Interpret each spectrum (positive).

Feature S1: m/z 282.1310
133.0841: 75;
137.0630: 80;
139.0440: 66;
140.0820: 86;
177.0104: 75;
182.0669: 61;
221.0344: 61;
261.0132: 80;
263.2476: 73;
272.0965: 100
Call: Best ion formula, uncertain: C12H21NNaO5+. This ion alone may not settle the call. Some main peaks are unassigned, so the spectrum may be mixed. Observed at 129 s.

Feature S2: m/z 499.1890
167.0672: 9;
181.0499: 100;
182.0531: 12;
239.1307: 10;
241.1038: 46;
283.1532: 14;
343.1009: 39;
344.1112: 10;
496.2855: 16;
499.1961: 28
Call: Candidate ion formulas, none certain: C26H31N2O6S+ 0.08. Observed at 172 s.

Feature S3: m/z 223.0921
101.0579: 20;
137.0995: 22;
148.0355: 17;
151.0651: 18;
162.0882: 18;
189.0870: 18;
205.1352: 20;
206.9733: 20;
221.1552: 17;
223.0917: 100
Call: Best ion formula, uncertain: C10H16NaO4+. This ion alone may not settle the call. Some main peaks are unassigned, so the spectrum may be mixed. Observed at 200 s.

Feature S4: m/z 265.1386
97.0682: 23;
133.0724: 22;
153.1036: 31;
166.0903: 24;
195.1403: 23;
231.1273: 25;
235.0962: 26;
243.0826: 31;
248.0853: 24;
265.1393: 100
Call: Best ion formula, uncertain: C13H22NaO4+. This ion alone may not settle the call. Some main peaks are unassigned, so the spectrum may be mixed. Observed at 227 s.

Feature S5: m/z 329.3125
111.1183: 7 [C8H15+];
123.0790: 7 [C8H11O+];
189.1218: 7;
256.1995: 7;
268.2624: 100 [C17H34NO+ loss of C2H7NO];
269.2677: 36;
277.2481: 7;
295.2279: 10;
311.2338: 10;
329.3165: 58 [C19H41N2O2+ precursor]
Call: C19H41N2O2+; most likely C19H40N2O2 as [M+H]+. No structure assigned. This scan alone may not settle the call. Observed at 318 s.
Ranked candidates for C19H40N2O2 [M+H]+: N,N-dimethyl-3-(tetradecanoylamino)propan-1-amine oxide, CCCCCCCCCCCCCC(=O)NCCC[N+](C)(C)[O-] 33%; 6-(2-hydroxyethylamino)-N-undecylhexanamide, CCCCCCCCCCCNC(=O)CCCCCNCCO 3%; other 64%

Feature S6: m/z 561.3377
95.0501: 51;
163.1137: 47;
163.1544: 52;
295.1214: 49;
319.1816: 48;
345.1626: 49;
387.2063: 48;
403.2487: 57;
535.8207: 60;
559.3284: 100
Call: Best ion formula, uncertain: C27H54KO9+. This ion alone may not settle the call. Observed at 338 s.

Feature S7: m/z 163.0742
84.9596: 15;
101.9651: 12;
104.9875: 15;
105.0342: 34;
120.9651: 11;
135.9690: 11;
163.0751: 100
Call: The ion is C10H11O2+. This scan alone may not settle the call. Observed at 355 s.

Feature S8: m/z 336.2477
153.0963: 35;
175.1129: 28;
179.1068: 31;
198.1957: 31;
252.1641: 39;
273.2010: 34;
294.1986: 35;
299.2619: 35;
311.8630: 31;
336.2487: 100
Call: Best ion formula, uncertain: C18H35NNaO3+. This ion alone may not settle the call. Observed at 419 s.

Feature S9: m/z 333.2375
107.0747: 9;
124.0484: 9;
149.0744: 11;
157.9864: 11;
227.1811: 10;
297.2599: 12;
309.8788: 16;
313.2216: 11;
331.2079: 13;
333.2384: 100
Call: Best ion formula, uncertain: C19H34NaO3+. This ion alone may not settle the call. Observed at 435 s.

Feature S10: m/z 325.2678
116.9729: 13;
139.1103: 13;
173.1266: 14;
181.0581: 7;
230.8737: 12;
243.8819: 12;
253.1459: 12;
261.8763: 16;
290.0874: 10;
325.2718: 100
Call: The ion is C18H38NaO3+. This ion alone may not settle the call. Observed at 446 s.

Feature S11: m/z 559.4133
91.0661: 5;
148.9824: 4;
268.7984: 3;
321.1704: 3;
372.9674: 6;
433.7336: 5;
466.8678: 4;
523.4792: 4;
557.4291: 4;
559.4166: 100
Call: Best ion formula, uncertain: C29H60NaO8+. This ion alone may not settle the call. Observed at 455 s.

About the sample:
Sample origin: Homo sapiens
MS platform: maXis
Method: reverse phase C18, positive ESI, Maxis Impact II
Material: skin swab, lower back
Clinical group: healthy
Time: Week 4
Title: Lululemon clothes study
Accession: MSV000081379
